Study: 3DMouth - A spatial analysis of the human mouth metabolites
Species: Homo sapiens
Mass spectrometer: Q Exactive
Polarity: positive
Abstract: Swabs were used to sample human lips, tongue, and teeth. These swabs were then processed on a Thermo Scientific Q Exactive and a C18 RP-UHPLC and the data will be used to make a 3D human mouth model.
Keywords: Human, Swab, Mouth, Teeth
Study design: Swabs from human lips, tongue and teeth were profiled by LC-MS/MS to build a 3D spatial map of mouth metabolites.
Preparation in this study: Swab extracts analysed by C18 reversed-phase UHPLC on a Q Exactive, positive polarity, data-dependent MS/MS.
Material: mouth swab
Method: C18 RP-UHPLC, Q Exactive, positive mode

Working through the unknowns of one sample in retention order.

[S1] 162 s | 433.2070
83.050: 7 C5H7O+
111.044: 15 C6H7O2+
127.075: 4 C7H11O2+
129.055: 5 C6H9O3+
155.070: 100
156.074: 10
173.081: 21 C8H13O4+
217.107: 15 C10H17O5+
389.180: 8 C18H29O9+ loss of C2H4O
433.207: 31 C20H33O10+ precursor
Interpretation: [M+H]+ of C20H32O10; best candidate, uncertain: 1,4,7,14,17,20-hexaoxacyclohexacosane-8,13,21,26-tetrone, O=C1CCCCC(=O)OCCOCCOC(=O)CCCCC(=O)OCCOCCO1. Estimated probability 0.67.
Structure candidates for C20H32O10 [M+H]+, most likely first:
- 1,4,7,14,17,20-hexaoxacyclohexacosane-8,13,21,26-tetrone, O=C1CCCCC(=O)OCCOCCOC(=O)CCCCC(=O)OCCOCCO1 (67%)
- something else (33%)

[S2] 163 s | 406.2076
88.037: 6
111.046: 7 C6H7O2+
155.070: 99
159.150: 5
173.082: 39 C8H13O4+
207.112: 6
217.108: 16 C10H17O5+ loss of C8H15NO4
300.371: 7
389.180: 100 C18H29O9+ loss of NH3
390.190: 12
Interpretation: Tentatively 1,4,7,14,17-pentaoxacyclotricosane-8,13,18,23-tetrone, O=C1CCCCC(=O)OCCOC(=O)CCCCC(=O)OCCOCCO1 or a related isomer (C18H28O9, [M+NH4]+). Estimated probability 0.52.
Structure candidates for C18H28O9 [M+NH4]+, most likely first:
- 1,4,7,14,17-pentaoxacyclotricosane-8,13,18,23-tetrone, O=C1CCCCC(=O)OCCOC(=O)CCCCC(=O)OCCOCCO1 (38%)
- something else (62%)

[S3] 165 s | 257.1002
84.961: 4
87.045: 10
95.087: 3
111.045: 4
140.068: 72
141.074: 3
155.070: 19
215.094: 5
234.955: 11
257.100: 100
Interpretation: Composition C10H18NaO6+; not identified further. This ion alone may not settle the call.

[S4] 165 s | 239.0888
84.089: 3
84.961: 11
89.060: 42 C4H9O2+ loss of C6H7NaO3
96.975: 3
133.088: 15 C6H13O3+ loss of C4H3NaO2
155.976: 4
194.943: 24
195.125: 5
217.962: 17
239.089: 100 C10H16NaO5+ precursor
Interpretation: [M+Na]+ of C10H16O5; best candidate, uncertain: Lactone G (AA-DEG), O=C1CCCCC(=O)OCCOCCO1. This ion alone may not settle the call. Estimated probability 0.58.

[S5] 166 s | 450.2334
83.051: 4 C5H7O+
111.046: 11 C6H7O2+
127.077: 5 C7H11O2+
155.070: 100
156.076: 9
173.081: 23 C8H13O4+
217.107: 19 C10H17O5+
389.179: 15 C18H29O9+ loss of C2H7NO
433.207: 93 C20H33O10+ loss of NH3
434.210: 30
Interpretation: Likely 1,4,7,14,17,20-hexaoxacyclohexacosane-8,13,21,26-tetrone, O=C1CCCCC(=O)OCCOCCOC(=O)CCCCC(=O)OCCOCCO1 (C20H32O10, [M+NH4]+). Estimated probability 0.74.
Structure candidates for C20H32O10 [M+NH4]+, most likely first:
- 1,4,7,14,17,20-hexaoxacyclohexacosane-8,13,21,26-tetrone, O=C1CCCCC(=O)OCCOCCOC(=O)CCCCC(=O)OCCOCCO1 (74%)
- something else (26%)

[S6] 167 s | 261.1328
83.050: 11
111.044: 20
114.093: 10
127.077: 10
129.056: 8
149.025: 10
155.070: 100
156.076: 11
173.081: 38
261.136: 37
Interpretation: Probably not a sample metabolite as such: magnesium adduct ion, MgC12H19N3O2+. Estimated probability 0.65.

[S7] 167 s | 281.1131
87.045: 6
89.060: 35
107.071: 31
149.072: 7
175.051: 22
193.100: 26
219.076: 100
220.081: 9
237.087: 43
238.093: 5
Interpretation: Fragments with one fitting formula: 107.071 C4H11O3+, 89.060 C4H9O2+, 87.045 C4H7O2+. Ranked ion formulas (unconfirmed): C13H17N2O5+ (81% of fragment height).

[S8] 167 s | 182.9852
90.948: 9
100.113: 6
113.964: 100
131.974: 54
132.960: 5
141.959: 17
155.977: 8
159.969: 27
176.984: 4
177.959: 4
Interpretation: Likely inorganic or metal-containing ion. Estimated probability 0.80.

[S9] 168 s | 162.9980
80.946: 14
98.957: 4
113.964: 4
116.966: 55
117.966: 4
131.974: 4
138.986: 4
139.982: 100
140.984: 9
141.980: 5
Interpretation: Likely inorganic or metal-containing ion. Estimated probability 0.80.

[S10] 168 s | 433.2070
83.050: 7 C5H7O+
111.044: 14 C6H7O2+
127.075: 4 C7H11O2+
129.055: 5 C6H9O3+
155.070: 100
156.073: 10
173.081: 22 C8H13O4+
217.107: 15 C10H17O5+
389.180: 8 C18H29O9+ loss of C2H4O
433.206: 32 C20H33O10+ precursor
Interpretation: [M+H]+ of C20H32O10; best candidate, uncertain: 1,4,7,14,17,20-hexaoxacyclohexacosane-8,13,21,26-tetrone, O=C1CCCCC(=O)OCCOCCOC(=O)CCCCC(=O)OCCOCCO1. Estimated probability 0.67.
Structure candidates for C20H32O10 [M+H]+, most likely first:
- 1,4,7,14,17,20-hexaoxacyclohexacosane-8,13,21,26-tetrone, O=C1CCCCC(=O)OCCOCCOC(=O)CCCCC(=O)OCCOCCO1 (67%)
- something else (33%)

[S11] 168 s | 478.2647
155.072: 75
173.083: 26
217.110: 23 C10H17O5+
389.186: 10
398.053: 6
425.746: 7
433.207: 100 C18H34NaO10+ loss of C2H7N
434.217: 13
447.247: 6
478.266: 50 C20H41NNaO10+ precursor
Interpretation: Ion formula probably C20H41NNaO10+. This ion alone may not settle the call. Estimated probability 0.74.

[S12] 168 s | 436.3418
140.070: 37
149.023: 100 C8H5O3+
155.072: 31
156.076: 26
157.076: 7
167.036: 25
167.087: 7 C13H11+
173.083: 7 C8H13O4+
179.045: 6
203.903: 5
Interpretation: Composition C26H46NO4+; not identified further. A better scan would help confirm this. Estimated probability 0.91.

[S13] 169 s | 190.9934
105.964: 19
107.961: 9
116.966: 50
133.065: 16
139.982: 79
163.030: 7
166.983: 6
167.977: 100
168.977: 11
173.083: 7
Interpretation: Likely inorganic or metal-containing ion. Estimated probability 0.80.

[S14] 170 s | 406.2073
111.045: 7 C6H7O2+
129.093: 6
155.070: 79
173.081: 36 C8H13O4+
217.110: 19 C10H17O5+ loss of C8H15NO4
261.135: 7 C12H21O6+ loss of C6H11NO3
389.181: 100 C18H29O9+ loss of NH3
390.190: 20
Interpretation: Tentatively 1,4,7,14,17-pentaoxacyclotricosane-8,13,18,23-tetrone, O=C1CCCCC(=O)OCCOC(=O)CCCCC(=O)OCCOCCO1 or a related isomer (C18H28O9, [M+NH4]+). Estimated probability 0.53.
Structure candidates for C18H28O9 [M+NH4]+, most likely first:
- 1,4,7,14,17-pentaoxacyclotricosane-8,13,18,23-tetrone, O=C1CCCCC(=O)OCCOC(=O)CCCCC(=O)OCCOCCO1 (38%)
- something else (62%)

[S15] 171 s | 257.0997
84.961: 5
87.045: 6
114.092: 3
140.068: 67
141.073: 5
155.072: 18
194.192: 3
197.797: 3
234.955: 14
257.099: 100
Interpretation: Ion formula probably C10H18NaO6+. This ion alone may not settle the call.

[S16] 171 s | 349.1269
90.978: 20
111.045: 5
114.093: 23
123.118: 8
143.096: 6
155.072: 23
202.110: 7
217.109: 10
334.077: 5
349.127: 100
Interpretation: Fragments with one fitting formula: 123.118 C9H15+, 114.093 C6H12NO+.

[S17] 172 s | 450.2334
83.050: 5 C5H7O+
111.045: 11 C6H7O2+
155.070: 100
156.074: 10
173.081: 24 C8H13O4+
217.107: 17 C10H17O5+
389.180: 9 C18H29O9+ loss of C2H7NO
433.150: 4
433.206: 81 C20H33O10+ loss of NH3
434.210: 23
Interpretation: Likely 1,4,7,14,17,20-hexaoxacyclohexacosane-8,13,21,26-tetrone, O=C1CCCCC(=O)OCCOCCOC(=O)CCCCC(=O)OCCOCCO1 (C20H32O10, [M+NH4]+). Estimated probability 0.74.
Structure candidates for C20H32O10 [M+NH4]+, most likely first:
- 1,4,7,14,17,20-hexaoxacyclohexacosane-8,13,21,26-tetrone, O=C1CCCCC(=O)OCCOCCOC(=O)CCCCC(=O)OCCOCCO1 (74%)
- something else (26%)

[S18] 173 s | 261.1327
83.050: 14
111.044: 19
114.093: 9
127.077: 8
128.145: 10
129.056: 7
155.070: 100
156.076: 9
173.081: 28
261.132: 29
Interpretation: Probably not a sample metabolite as such: magnesium adduct ion, MgC12H19N3O2+. Estimated probability 0.65.

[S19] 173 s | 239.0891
84.961: 7
89.060: 46 C4H9O2+ loss of C6H7NaO3
95.086: 4 C7H11+ loss of C3H5NaO5
133.087: 16 C6H13O3+ loss of C4H3NaO2
155.976: 4
194.946: 21
195.125: 8
200.921: 5
217.962: 16
239.089: 100 C10H16NaO5+ precursor
Interpretation: [M+Na]+ of C10H16O5; best candidate, uncertain: Lactone G (AA-DEG), O=C1CCCCC(=O)OCCOCCO1. This ion alone may not settle the call. Estimated probability 0.58.

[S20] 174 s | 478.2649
155.072: 88
173.083: 23
217.110: 8
339.369: 5
433.208: 100 C18H34NaO10+ loss of C2H7N
434.218: 23
478.266: 45 C20H41NNaO10+ precursor
Interpretation: Ion formula probably C20H41NNaO10+. This ion alone may not settle the call. Estimated probability 0.60.

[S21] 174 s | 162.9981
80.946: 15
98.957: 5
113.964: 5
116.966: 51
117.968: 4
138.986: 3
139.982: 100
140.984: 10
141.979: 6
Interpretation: Likely inorganic or metal-containing ion. Estimated probability 0.80.

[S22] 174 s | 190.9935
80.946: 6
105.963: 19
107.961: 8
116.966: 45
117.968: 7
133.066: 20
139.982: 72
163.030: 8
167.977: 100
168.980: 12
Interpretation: Likely inorganic or metal-containing ion. Estimated probability 0.80.

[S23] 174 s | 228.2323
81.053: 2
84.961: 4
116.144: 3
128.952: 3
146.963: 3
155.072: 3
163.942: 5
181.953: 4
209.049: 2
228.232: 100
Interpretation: Likely inorganic or metal-containing ion. Estimated probability 0.80.

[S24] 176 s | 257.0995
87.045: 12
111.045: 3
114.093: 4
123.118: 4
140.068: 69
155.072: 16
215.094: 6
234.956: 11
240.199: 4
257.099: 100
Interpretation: Composition C10H18NaO6+; not identified further. This ion alone may not settle the call.

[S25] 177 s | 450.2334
111.044: 12 C6H7O2+
127.077: 5 C7H11O2+
155.070: 100
156.076: 12
173.081: 22 C8H13O4+
217.107: 15 C10H17O5+
389.181: 11 C18H29O9+ loss of C2H7NO
433.206: 83 C20H33O10+ loss of NH3
434.210: 24
435.220: 4
Interpretation: Likely 1,4,7,14,17,20-hexaoxacyclohexacosane-8,13,21,26-tetrone, O=C1CCCCC(=O)OCCOCCOC(=O)CCCCC(=O)OCCOCCO1 (C20H32O10, [M+NH4]+). Class: Carboxylic acids and derivatives. Estimated probability 0.74.
Structure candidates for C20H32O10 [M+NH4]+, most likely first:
- 1,4,7,14,17,20-hexaoxacyclohexacosane-8,13,21,26-tetrone, O=C1CCCCC(=O)OCCOCCOC(=O)CCCCC(=O)OCCOCCO1 (74%)
- something else (26%)

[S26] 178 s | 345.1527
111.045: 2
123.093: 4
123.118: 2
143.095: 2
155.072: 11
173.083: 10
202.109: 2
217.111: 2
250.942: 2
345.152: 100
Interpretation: Fragments with one fitting formula: 123.118 C9H15+, 123.093 C7H11N2+.

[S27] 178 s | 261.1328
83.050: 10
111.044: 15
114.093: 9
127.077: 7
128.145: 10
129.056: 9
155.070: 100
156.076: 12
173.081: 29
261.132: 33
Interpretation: Probably not a sample metabolite as such: magnesium adduct ion, MgC12H19N3O2+. Estimated probability 0.65.

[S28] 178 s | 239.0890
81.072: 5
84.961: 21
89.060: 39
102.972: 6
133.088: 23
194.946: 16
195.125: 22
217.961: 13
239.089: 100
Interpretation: Composition C10H16NaO5+; not identified further. This ion alone may not settle the call.

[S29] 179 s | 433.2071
83.050: 7 C5H7O+
111.044: 15 C6H7O2+
127.076: 5 C7H11O2+
129.055: 4 C6H9O3+
155.070: 100
156.074: 10
173.081: 20 C8H13O4+
217.107: 14 C10H17O5+
389.180: 8 C18H29O9+ loss of C2H4O
433.207: 31 C20H33O10+ precursor
Interpretation: [M+H]+ of C20H32O10; best candidate, uncertain: 1,4,7,14,17,20-hexaoxacyclohexacosane-8,13,21,26-tetrone, O=C1CCCCC(=O)OCCOCCOC(=O)CCCCC(=O)OCCOCCO1. Class: Carboxylic acids and derivatives. Estimated probability 0.67.
Structure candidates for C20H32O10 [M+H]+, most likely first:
- 1,4,7,14,17,20-hexaoxacyclohexacosane-8,13,21,26-tetrone, O=C1CCCCC(=O)OCCOCCOC(=O)CCCCC(=O)OCCOCCO1 (67%)
- something else (33%)

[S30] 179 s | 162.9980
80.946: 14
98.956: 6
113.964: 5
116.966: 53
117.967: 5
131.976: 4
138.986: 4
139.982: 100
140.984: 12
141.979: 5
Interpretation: Likely inorganic or metal-containing ion. Estimated probability 0.80.
